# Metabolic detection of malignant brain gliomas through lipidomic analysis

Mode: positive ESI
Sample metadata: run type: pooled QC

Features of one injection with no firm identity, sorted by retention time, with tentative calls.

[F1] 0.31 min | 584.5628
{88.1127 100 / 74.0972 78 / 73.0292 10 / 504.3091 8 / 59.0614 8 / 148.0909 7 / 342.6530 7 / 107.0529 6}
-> By mass alone: 88.1127 C5H14N+, 74.0972 C4H12N+, 73.0292 C3H5O2+. Formula candidates: C36H74NO4+ (62% of fragment height).

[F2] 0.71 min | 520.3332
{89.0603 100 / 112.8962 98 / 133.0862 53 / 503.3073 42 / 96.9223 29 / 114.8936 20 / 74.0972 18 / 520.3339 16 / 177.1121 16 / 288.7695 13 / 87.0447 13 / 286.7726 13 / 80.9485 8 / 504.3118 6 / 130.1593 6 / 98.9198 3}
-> Tentatively undecaethylene glycol, OCCOCCOCCOCCOCCOCCOCCOCCOCCOCCOCCO (C22H46O12, [M+NH4]+). Likely class: Organooxygen compounds.
Peaks: 87.0447 C4H7O2+; 89.0603 C4H9O2+; 133.0862 C6H13O3+; 177.1121 C8H17O4+; 503.3073 C22H47O12+; 520.3339 C22H50NO12+ precursor
Possible structures for C22H46O12 [M+NH4]+ (probability): undecaethylene glycol, OCCOCCOCCOCCOCCOCCOCCOCCOCCOCCOCCO (63%); something else (37%)

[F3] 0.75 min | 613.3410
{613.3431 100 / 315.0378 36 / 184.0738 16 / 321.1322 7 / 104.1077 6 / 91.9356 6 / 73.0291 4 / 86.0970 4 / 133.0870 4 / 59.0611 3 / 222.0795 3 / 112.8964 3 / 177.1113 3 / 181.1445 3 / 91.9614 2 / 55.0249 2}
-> By mass alone: 133.0870 C6H13O3+, 104.1077 C5H14NO+, 86.0970 C5H12N+, 73.0291 C3H5O2+, 59.0611 C2H7N2+. Commonly read as 104.1077 (choline), though other structures fit.

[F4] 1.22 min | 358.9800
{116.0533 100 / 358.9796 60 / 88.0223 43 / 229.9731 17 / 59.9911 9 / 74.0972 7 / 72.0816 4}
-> Probably not a sample metabolite as such: aluminium adduct ion, AlC15H8O7S+.

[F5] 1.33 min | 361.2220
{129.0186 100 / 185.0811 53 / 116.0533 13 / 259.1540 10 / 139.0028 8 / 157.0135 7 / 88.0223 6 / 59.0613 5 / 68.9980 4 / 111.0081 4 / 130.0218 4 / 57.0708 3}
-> Likely Tributyl citrate, CCCCOC(=O)CC(O)(CC(=O)OCCCC)C(=O)OCCCC or a close isomer (C18H32O7, [M+H]+).
Peaks: 68.9980 C3HO2+; 129.0186 C5H5O4+; 157.0135 C6H5O5+; 185.0811 C9H13O4+; 259.1540 C13H23O5+
Possible structures for C18H32O7 [M+H]+ (probability): Tributyl citrate, CCCCOC(=O)CC(O)(CC(=O)OCCCC)C(=O)OCCCC (40%); tris(2-methylpropyl) 2-hydroxypropane-1,2,3-tricarboxylate, CC(C)COC(=O)CC(O)(CC(=O)OCC(C)C)C(=O)OCC(C)C (5%); something else (55%)

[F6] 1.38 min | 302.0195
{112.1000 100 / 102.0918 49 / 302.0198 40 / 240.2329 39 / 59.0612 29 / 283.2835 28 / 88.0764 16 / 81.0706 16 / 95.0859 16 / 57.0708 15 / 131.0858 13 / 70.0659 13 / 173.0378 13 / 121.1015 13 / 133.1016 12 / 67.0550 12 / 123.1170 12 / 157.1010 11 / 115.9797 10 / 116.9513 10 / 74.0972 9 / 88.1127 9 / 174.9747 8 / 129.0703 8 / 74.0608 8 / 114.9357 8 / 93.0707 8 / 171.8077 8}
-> By mass alone: 95.0859 C7H11+, 93.0707 C7H9+, 88.1127 C5H14N+, 88.0764 C4H10NO+, 81.0706 C6H9+, 74.0972 C4H12N+, 74.0608 C3H8NO+, 70.0659 C4H8N+, 67.0550 C5H7+, 59.0612 C2H7N2+, 57.0708 C4H9+.

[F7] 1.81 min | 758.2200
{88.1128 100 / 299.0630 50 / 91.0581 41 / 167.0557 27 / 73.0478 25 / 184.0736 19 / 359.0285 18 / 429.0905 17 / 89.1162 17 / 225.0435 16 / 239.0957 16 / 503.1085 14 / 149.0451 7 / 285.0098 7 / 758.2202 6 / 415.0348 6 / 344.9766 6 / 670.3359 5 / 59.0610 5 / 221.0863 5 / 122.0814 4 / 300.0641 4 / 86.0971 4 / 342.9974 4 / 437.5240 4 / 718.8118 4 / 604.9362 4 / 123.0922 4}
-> Likely siloxane background ion.

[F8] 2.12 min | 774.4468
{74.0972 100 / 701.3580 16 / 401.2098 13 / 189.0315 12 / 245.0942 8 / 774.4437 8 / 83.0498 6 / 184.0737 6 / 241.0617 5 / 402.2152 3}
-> By mass alone: 83.0498 C5H7O+, 74.0972 C4H12N+.

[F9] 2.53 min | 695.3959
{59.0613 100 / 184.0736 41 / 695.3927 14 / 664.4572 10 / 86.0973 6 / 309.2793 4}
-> By mass alone: 86.0973 C5H12N+, 59.0613 C2H7N2+.

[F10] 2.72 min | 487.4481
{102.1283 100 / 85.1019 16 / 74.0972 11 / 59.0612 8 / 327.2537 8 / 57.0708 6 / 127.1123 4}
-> Formula candidates: C28H59N2O4+ (83% of fragment height). Under C28H59N2O4+: fragments: 102.1283 C6H16N+, 85.1019 C6H13+, 74.0972 C4H12N+, 59.0612 C2H7N2+, 57.0708 C4H9+.

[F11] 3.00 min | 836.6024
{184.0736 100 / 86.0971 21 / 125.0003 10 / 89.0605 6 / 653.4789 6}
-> By mass alone: 89.0605 C4H9O2+, 86.0971 C5H12N+.

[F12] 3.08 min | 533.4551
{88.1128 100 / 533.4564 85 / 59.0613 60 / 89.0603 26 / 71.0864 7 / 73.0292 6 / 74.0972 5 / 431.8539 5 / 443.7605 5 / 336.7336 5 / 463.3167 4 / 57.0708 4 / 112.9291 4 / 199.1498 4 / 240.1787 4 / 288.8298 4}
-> Composition C32H62NaO4+; not identified further. Another ion of the same compound would help confirm this. Some main peaks are unassigned, so the spectrum may be mixed.

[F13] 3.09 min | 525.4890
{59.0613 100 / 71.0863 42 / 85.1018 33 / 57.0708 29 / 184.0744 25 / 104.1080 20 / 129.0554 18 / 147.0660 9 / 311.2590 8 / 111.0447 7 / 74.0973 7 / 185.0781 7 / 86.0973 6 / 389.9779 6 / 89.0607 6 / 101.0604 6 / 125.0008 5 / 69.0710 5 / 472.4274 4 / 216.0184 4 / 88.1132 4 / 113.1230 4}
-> By mass alone: 129.0554 C6H9O3+, 104.1080 C5H14NO+, 101.0604 C5H9O2+, 89.0607 C4H9O2+, 86.0973 C5H12N+, 85.1018 C6H13+, 74.0973 C4H12N+, 71.0863 C5H11+, 59.0613 C2H7N2+, 57.0708 C4H9+. Commonly read as 104.1080 (choline), though other structures fit.

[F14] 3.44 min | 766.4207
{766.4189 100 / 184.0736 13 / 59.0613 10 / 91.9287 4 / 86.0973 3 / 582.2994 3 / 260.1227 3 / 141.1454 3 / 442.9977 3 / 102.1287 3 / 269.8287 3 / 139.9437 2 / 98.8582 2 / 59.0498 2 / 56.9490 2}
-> By mass alone: 102.1287 C6H16N+, 86.0973 C5H12N+, 59.0613 C2H7N2+, 59.0498 C3H7O+.

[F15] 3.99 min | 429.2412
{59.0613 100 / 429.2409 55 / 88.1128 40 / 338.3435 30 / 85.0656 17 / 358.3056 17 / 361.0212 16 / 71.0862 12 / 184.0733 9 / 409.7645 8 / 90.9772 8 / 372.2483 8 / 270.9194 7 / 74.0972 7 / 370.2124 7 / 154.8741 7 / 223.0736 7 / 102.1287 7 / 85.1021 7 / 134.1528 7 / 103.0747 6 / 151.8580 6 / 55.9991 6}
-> By mass alone: 102.1287 C6H16N+, 88.1128 C5H14N+, 85.1021 C6H13+, 85.0656 C5H9O+, 74.0972 C4H12N+, 71.0862 C5H11+, 59.0613 C2H7N2+.

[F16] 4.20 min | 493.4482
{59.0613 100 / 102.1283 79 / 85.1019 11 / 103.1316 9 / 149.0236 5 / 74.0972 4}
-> By mass alone: 102.1283 C6H16N+, 85.1019 C6H13+, 59.0613 C2H7N2+. Formula candidates: C29H57N4O2+ (84% of fragment height); C34H57N2+ (78% of fragment height).

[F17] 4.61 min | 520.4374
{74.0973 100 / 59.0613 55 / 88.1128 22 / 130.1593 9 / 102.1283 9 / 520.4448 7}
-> By mass alone: 130.1593 C8H20N+, 102.1283 C6H16N+, 88.1128 C5H14N+, 74.0973 C4H12N+, 59.0613 C2H7N2+.

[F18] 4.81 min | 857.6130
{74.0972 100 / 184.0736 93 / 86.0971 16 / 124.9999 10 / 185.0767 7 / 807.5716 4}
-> By mass alone: 86.0971 C5H12N+, 74.0972 C4H12N+.

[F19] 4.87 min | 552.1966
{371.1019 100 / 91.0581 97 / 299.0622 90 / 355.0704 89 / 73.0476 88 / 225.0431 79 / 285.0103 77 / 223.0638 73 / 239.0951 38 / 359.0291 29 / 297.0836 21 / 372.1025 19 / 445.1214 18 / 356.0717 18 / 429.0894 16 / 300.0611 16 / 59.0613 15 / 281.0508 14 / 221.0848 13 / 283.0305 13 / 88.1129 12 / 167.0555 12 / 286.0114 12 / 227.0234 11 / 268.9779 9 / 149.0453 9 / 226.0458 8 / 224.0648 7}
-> By mass alone: 88.1129 C5H14N+, 59.0613 C2H7N2+.
